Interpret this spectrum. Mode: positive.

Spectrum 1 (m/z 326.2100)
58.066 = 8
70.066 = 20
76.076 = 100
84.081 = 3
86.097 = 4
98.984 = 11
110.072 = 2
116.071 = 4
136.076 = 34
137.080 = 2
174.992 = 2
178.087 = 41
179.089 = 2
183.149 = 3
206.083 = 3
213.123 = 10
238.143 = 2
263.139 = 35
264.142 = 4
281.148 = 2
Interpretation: Ion formula probably C16H28N3O4+. This scan alone may not settle the call. RT 68 s.
Possible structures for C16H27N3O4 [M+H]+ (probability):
- Ile-Pro-Pro, CCC(C)C(N)C(=O)N1CCCC1C(=O)N1CCCC1C(=O)O, p=35%
- Leu-Pro-Pro, CC(C)CC(N)C(=O)N1CCCC1C(=O)N1CCCC1C(=O)O, p=8%
- something else, p=57%
Peaks:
- 58.066 = C3H8N+
- 70.066 = C4H8N+
- 76.076 = C3H10NO+
- 86.097 = C5H12N+
- 136.076 = C8H10NO+
- 178.087 = C10H12NO2+
- 213.123 = C10H17N2O3+
- 263.139 = C14H19N2O3+

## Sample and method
Sample origin: Rattus norvegicus
Mass spectrometer: Q Exactive
Material: feces
Title: ONR RatStudy
Repository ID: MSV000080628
